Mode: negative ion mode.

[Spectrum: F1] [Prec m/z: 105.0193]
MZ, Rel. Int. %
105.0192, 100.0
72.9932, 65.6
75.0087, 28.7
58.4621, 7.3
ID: Composition C3H5O4-; not identified further. Likely class: Organooxygen compounds. Retention 502 s. CE 57.
Peak formulas, by exact mass: 105.0192 precursor | 75.0087 C2H3O3- | 72.9932 C2HO3-

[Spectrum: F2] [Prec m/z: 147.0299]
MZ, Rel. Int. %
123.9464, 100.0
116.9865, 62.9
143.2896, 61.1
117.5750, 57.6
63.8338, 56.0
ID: Best ion formula, uncertain: C5H7O5-. A better scan would help confirm this. Some main peaks are unassigned, so the spectrum may be mixed. Retention 565 s. CE 57.

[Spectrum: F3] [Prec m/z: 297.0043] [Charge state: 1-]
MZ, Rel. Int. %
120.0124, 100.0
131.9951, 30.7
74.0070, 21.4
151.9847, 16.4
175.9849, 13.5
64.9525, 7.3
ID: Best ion formula, uncertain: C8H13N2O4S3-. Retention 540 s. CE 57.
Chance of each structure for C8H14N2O4S3 [M-H]-: NC(CSSCC1NC(C(=O)O)CS1)C(=O)O 0.20 | CC(=O)NC(CSSCC(N)C(=O)O)C(=O)S 0.06 | CC(=S)C(SSCC(N)C(=O)O)C(N)C(=O)O 0.03 | something else 0.71
Peak formulas, by exact mass: 175.9849 C5H6NO2S2- | 151.9847 C3H6NO2S2- | 131.9951 C4H6NS2- | 120.0124 C3H6NO2S- | 74.0070 C2H4NS- | 64.9525 HS2-

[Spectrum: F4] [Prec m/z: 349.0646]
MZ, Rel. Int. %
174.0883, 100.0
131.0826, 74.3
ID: Unknown. The spectrum may be mixed. Retention 526 s. CE 57.

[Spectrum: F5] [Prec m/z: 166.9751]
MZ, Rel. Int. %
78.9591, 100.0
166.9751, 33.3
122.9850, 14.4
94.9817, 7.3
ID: C3H4O6P-; most likely C3H5O6P as [M-H]-. No structure assigned. Likely class: Organic phosphoric acids and derivatives. Retention 552 s. CE 57.
Chance of each structure for C3H5O6P [M-H]-: Phosphoenolpyruvate, C=C(OP(=O)(O)O)C(=O)O 0.29 | phosphono 2-oxopropanoate, CC(=O)C(=O)OP(=O)(O)O 0.04 | something else 0.67
Peak formulas, by exact mass: 166.9751 precursor | 122.9850 C2H4O4P- | 78.9591 O3P-

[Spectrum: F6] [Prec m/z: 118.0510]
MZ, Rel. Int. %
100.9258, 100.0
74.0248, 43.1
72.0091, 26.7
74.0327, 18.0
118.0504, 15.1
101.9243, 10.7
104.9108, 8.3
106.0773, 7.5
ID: Losses from the precursor: C2H6O to 72.0091. Retention 663 s. CE 57.

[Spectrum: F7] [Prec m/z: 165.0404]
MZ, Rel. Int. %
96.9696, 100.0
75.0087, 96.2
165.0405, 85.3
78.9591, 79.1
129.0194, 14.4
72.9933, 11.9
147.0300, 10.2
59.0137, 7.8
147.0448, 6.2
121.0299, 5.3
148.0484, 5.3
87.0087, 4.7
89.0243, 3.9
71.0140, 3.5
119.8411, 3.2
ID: Losses from the precursor: H2O to 147.0300, 2 H2O to 129.0194. Retention 579 s. CE 57.

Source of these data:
Organism listed for the study: Eggerthella lenta
Mass spectrometer: Thermo Q Exactive HF hybrid Orbitrap
Run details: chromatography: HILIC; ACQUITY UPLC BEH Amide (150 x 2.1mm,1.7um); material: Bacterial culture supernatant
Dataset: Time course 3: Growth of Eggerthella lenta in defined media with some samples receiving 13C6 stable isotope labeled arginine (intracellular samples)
